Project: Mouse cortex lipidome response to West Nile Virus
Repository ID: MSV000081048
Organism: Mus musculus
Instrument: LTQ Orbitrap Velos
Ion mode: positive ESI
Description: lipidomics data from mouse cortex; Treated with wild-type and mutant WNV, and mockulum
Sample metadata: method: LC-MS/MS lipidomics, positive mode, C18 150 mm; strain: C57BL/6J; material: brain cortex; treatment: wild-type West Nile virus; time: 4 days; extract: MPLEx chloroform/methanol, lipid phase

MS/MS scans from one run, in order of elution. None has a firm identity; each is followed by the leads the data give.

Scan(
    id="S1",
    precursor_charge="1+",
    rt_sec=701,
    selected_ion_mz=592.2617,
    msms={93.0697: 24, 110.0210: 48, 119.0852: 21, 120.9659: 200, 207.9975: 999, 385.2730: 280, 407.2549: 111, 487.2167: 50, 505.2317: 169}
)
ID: Fragment formulas: 385.2730 C25H37O3+, 207.9975 C3H8NNaO6P+, 110.0210 C3H5NNaO2+. Probably LPS 22:6, C28H44NO9P, as [M+Na]+. Confidence 0.79.

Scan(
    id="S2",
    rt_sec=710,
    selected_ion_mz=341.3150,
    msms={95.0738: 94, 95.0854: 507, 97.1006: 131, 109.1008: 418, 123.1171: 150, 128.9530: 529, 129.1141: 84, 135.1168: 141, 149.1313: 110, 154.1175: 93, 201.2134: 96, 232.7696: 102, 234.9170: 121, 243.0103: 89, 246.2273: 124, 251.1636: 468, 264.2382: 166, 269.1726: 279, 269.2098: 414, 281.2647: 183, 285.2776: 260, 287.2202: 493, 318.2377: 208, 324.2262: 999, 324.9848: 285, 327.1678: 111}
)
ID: Fragments with one fitting formula: 135.1168 C10H15+, 123.1171 C9H15+, 109.1008 C8H13+, 97.1006 C7H13+, 95.0854 C7H11+.

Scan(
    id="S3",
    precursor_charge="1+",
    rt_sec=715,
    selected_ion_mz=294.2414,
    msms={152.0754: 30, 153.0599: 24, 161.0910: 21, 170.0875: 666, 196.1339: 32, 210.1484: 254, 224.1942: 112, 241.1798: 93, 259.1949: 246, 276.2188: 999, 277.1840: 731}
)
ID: The ion is C18H32NO2+. A better scan would help confirm this. Some main peaks are unassigned, so the spectrum may be mixed.

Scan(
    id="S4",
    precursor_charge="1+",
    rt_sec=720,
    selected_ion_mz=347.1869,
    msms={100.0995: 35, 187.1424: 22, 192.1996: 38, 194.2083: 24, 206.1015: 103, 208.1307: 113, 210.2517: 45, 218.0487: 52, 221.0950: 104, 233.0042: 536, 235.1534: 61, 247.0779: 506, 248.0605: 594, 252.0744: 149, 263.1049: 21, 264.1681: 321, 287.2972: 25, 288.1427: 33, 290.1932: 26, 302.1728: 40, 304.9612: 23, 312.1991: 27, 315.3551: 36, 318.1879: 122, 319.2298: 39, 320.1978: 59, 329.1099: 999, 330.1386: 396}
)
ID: The ion is C20H28ClN2O+. A better scan would help confirm this. Some main peaks are unassigned, so the spectrum may be mixed.

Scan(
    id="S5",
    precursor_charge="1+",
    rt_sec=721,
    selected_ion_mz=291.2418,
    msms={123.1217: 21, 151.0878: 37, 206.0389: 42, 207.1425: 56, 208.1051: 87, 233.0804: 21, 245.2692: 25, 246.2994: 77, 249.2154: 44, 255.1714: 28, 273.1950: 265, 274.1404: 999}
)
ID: The ion is C18H31N2O+. A better scan would help confirm this. Some main peaks are unassigned, so the spectrum may be mixed.

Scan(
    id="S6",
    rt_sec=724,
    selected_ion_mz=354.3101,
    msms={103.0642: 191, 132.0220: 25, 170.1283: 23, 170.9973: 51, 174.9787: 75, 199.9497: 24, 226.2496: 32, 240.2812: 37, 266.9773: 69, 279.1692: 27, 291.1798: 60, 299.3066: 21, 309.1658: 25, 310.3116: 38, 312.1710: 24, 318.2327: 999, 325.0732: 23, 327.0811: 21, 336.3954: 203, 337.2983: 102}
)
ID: Likely siloxane background ion. A better scan would help confirm this. Confidence 0.93.

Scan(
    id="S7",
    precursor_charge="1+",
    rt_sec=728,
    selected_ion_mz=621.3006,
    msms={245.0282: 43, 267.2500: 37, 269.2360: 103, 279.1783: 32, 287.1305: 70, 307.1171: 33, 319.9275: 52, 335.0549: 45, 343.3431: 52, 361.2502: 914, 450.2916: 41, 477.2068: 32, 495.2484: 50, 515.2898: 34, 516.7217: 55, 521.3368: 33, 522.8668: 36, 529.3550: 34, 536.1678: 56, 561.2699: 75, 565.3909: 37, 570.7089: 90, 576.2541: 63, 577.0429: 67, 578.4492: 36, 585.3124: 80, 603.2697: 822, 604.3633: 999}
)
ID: Best ion formula, uncertain: C29H50O12P+. A better scan would help confirm this. Some main peaks are unassigned, so the spectrum may be mixed.

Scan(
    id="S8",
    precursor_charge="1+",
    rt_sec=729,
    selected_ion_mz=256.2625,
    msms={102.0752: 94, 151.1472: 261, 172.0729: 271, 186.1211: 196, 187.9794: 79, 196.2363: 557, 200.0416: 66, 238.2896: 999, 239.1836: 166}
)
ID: Best ion formula, uncertain: C16H34NO+. Some main peaks are unassigned, so the spectrum may be mixed.

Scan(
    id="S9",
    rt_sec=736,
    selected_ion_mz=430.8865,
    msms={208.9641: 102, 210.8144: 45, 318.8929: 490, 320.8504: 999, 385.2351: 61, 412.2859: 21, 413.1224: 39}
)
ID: Likely inorganic or metal-containing ion. A better scan would help confirm this. Confidence 0.78.

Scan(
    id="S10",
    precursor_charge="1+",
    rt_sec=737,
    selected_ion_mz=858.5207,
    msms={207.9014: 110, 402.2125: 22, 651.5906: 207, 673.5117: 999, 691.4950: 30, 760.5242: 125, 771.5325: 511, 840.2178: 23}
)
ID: The ion is C46H78NNaO10P+. A better scan would help confirm this.

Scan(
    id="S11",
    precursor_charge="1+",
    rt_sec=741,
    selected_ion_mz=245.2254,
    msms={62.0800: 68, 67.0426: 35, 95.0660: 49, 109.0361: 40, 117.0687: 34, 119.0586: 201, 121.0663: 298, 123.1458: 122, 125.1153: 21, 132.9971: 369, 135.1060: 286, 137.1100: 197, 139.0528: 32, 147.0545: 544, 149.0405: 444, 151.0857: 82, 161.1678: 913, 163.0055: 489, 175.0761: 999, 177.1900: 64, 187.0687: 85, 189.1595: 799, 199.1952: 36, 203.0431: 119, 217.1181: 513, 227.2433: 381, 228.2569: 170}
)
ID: The ion is C18H29+. A better scan would help confirm this. Some main peaks are unassigned, so the spectrum may be mixed.

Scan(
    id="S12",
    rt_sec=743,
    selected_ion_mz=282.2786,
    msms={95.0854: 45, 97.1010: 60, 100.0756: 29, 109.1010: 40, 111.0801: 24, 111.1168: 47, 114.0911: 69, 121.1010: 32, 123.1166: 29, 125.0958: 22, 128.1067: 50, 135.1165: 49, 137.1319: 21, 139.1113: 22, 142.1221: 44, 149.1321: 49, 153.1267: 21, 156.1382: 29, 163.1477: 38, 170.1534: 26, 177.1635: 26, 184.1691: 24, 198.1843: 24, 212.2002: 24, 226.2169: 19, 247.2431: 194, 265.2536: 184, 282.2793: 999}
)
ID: Mass differences fit NH3 to 265.2536, H2O + NH3 to 247.2431. Main product ions: 114.0911 C6H12NO+, 97.1010 C7H13+. The ion is C18H36NO+. Likely class: Fatty Acyls. Confidence 0.99.

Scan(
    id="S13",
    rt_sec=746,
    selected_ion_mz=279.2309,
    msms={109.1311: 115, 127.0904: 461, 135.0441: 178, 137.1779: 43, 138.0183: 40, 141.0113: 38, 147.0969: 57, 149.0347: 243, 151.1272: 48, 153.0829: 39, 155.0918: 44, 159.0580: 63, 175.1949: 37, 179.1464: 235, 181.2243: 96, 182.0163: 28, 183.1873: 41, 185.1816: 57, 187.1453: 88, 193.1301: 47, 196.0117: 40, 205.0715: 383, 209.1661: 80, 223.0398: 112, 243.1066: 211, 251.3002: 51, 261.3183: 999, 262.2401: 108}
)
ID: The ion is C18H31O2+. A better scan would help confirm this. Some main peaks are unassigned, so the spectrum may be mixed.

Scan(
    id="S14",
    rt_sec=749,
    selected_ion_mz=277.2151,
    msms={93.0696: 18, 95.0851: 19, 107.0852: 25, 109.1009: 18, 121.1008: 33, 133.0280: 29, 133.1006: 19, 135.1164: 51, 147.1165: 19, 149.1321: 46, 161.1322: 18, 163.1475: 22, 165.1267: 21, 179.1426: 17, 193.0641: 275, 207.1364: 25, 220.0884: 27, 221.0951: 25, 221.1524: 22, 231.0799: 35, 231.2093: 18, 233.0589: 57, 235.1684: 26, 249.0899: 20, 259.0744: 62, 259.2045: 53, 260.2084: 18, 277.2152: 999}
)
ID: Mass differences fit H2O to 259.2045. Assigned ions: 259.2045 C18H27O+, 135.1164 C10H15+. Likely formula C18H28O2 ([M+H]+, ion C18H29O2+).

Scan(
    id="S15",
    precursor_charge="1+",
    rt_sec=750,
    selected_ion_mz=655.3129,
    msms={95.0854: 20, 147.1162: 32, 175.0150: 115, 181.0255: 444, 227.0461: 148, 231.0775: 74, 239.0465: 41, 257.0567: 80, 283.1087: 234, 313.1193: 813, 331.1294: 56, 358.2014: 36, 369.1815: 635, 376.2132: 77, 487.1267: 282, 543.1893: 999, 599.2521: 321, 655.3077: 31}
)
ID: Mass differences fit C4H8 to 599.2521. Formula candidates: C40H44N2NaO5+, score 0.16.
